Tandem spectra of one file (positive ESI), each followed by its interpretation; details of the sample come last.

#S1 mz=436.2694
436.268 100 C24H38NO6+ (precursor)
290.210 71 C18H28NO2+
290.178 4
Annotation: Ion formula C24H38NO6+; adduct and structure open. This scan alone may not settle the call. Confidence 0.96. Observed at 4.0 min.

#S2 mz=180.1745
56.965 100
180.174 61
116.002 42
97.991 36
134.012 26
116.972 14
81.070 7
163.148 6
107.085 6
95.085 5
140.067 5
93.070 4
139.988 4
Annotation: Ion formula C12H22N+; adduct and structure open. Possibly formed in the source. Some main peaks are unassigned, so the spectrum may be mixed. Observed at 4.3 min.

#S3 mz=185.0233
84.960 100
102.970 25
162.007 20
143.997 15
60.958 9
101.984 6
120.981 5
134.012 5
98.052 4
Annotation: Likely calcium adduct ion: CaC5H9N2O3+. Confidence 0.93. Observed at 4.3 min.

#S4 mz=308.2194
308.219 100 C16H31NNaO3+ (precursor)
250.178 45 C13H25NNaO2+ (C3H6O lost)
290.211 14
208.186 4
97.049 3
Annotation: Best ion formula, uncertain: C16H31NNaO3+. Confidence 0.83. Observed at 4.4 min.

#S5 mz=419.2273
201.112 100 C10H17O4+
129.054 77 C6H9O3+
147.065 76 C6H11O4+
111.044 52 C6H7O2+
101.059 44 C5H9O2+
274.217 14
55.055 8 C4H7+
232.890 7
294.124 7
280.923 7
153.950 7
329.396 7
83.049 6 C5H7O+
Annotation: Tentatively (AA-BD)2 linear, O=C(O)CCCCC(=O)OCCCCOC(=O)CCCCC(=O)OCCCCO (C20H34O9, [M+H]+). Class: Hydroxy acids and derivatives. Confidence 0.60. Observed at 4.3 min.
Candidates for C20H34O9 [M+H]+, with the chance of each: (AA-BD)2 linear, O=C(O)CCCCC(=O)OCCCCOC(=O)CCCCC(=O)OCCCCO 0.60; other 0.40

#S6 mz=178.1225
178.121 100 C11H16NO+ (precursor)
119.049 52 C8H7O+ (C3H9N lost)
88.021 23
58.066 23 C3H8N+
91.054 14 C7H7+ (C4H9NO lost)
102.055 13
155.974 8
172.953 8
118.075 6
82.984 5
Annotation: Ion formula C11H16NO+; adduct and structure open. This scan alone may not settle the call. Confidence 0.98. Observed at 4.4 min.
Candidates for C11H16NO [M]+, with the chance of each: (2-formylphenyl)methyl-trimethylazanium, C[N+](C)(C)Cc1ccccc1C=O 0.26; trimethyl(phenacyl)azanium, C[N+](C)(C)CC(=O)c1ccccc1 0.15; trimethyl-(4-methylbenzoyl)azanium, Cc1ccc(C(=O)[N+](C)(C)C)cc1 0.06; [(E)-2-(4-hydroxyphenyl)ethenyl]-trimethylazanium, C[N+](C)(C)C=Cc1ccc(O)cc1 0.04; (3-formylphenyl)methyl-trimethylazanium, C[N+](C)(C)Cc1cccc(C=O)c1 0.04; other 0.45

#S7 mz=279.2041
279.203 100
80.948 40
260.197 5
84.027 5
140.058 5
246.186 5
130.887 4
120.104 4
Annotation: Best ion formula, uncertain: C14H28N2NaO2+. This ion alone may not settle the call. Observed at 4.1 min.

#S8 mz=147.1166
147.116 100 C11H15+ (precursor)
105.070 84 C8H9+ (C3H6 lost)
124.015 64
119.085 51 C9H11+ (C2H4 lost)
123.964 46
91.054 37 C7H7+ (C4H8 lost)
67.054 11 C5H7+ (C6H8 lost)
122.019 10
64.955 9
88.952 7
98.996 6
67.974 6
106.074 6
Annotation: Best ion formula, uncertain: C11H15+. This scan alone may not settle the call. Confidence 0.87. Observed at 4.3 min.

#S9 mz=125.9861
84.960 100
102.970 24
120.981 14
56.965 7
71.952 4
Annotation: Likely calcium adduct ion: CaC3H4NO2+. Confidence 0.65. Observed at 4.2 min.

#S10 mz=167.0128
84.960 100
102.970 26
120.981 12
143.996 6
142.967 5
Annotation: Reads as inorganic or metal-containing ion. Confidence 0.80. Observed at 4.3 min.

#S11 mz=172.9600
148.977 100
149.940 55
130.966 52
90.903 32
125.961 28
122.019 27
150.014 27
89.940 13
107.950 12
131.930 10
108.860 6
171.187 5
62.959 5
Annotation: Reads as inorganic or metal-containing ion. Confidence 0.80. Observed at 4.4 min.

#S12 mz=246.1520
142.159 100 C9H20N+
229.125 96 C12H21O2S+ (NH3 lost)
246.152 82 C12H24NO2S+ (precursor)
81.070 58 C6H9+
87.026 50 C4H7S+
200.146 45 C11H22NS+ (CH2O2 lost)
69.070 37 C5H9+
67.054 34 C5H7+
83.085 24 C6H11+
86.990 21 C3H3OS+
101.042 21 C5H9S+
58.995 18 C2H3S+
76.021 17 C2H6NS+
116.053 15 C5H10NS+
55.055 14 C4H7+
105.000 12 C3H5O2S+
123.117 12 C9H15+
124.087 10
57.070 8 C4H9+
88.021 8 C3H6NS+
157.104 8 C9H17S+ (C3H7NO2 lost)
230.130 5
88.039 5 C3H6NO2+
Annotation: Likely 2-octyl-1,3-thiazolidine-4-carboxylic acid, CCCCCCCCC1NC(C(=O)O)CS1 (C12H23NO2S, [M+H]+). Class: Carboxylic acids and derivatives. Confidence 0.70. Observed at 4.3 min.
Candidates for C12H23NO2S [M+H]+, with the chance of each: 2-octyl-1,3-thiazolidine-4-carboxylic acid, CCCCCCCCC1NC(C(=O)O)CS1 0.70; other 0.30

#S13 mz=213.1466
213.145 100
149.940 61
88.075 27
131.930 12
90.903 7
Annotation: Reads as inorganic or metal-containing ion. This scan alone may not settle the call. Confidence 0.78. Observed at 4.0 min.

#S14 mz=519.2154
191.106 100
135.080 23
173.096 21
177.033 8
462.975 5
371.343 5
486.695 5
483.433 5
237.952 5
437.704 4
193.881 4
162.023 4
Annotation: Formula candidates: C34H31O5+, score 0.67. Under C34H31O5+: fragments: 191.106 C12H15O2+, 173.096 C12H13O+, 135.080 C9H11O+. Observed at 4.3 min.

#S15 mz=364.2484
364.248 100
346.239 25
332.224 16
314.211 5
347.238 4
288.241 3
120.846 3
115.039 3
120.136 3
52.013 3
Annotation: Ion formula C21H34NO4+; adduct and structure open. This scan alone may not settle the call. Observed at 4.1 min.

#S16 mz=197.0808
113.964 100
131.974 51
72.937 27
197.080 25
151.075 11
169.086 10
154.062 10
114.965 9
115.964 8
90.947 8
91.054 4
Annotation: C10H13O4+; most likely C10H12O4 as [M+H]+. No structure assigned. Some main peaks are unassigned, so the spectrum may be mixed. Observed at 4.0 min.

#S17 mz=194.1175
194.117 100 C11H16NO2+ (precursor)
135.044 67 C8H7O2+ (C3H9N lost)
71.952 27
58.065 21 C3H8N+
130.989 10
112.978 7
111.968 5
129.979 3
107.049 3 C7H7O+ (C4H9NO lost)
Annotation: C11H16NO2+; most likely C11H16NO2 as [M]+. No structure assigned. Confidence 0.81. Observed at 4.2 min.
Candidates for C11H16NO2 [M]+, with the chance of each: (4-carboxyphenyl)methyl-trimethylazanium, C[N+](C)(C)Cc1ccc(C(=O)O)cc1 0.48; (3-carboxyphenyl)methyl-trimethylazanium, C[N+](C)(C)Cc1cccc(C(=O)O)c1 0.03; other 0.49

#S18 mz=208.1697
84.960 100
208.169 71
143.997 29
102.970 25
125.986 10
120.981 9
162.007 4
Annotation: Best ion formula, uncertain: C13H22NO+. This scan alone may not settle the call. Some main peaks are unassigned, so the spectrum may be mixed. Observed at 4.1 min.

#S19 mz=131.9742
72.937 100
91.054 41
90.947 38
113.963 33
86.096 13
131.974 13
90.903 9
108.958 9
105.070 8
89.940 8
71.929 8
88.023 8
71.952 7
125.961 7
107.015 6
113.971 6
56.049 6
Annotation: Reads as inorganic or metal-containing ion. Confidence 0.80. Observed at 4.1 min.

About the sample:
Organism: Homo sapiens
MS platform: Q Exactive
Study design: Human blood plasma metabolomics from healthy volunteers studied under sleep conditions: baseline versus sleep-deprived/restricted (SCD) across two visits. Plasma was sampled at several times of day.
Material: blood plasma
Extract: methanol-water (4:1)
Method: C18 positive mode Q Exactive
Clinical group: sleep deprivation
Sampling clock time: 17:20
Time: Visit1
Study: ONR Primary - Human-Plasma
Repository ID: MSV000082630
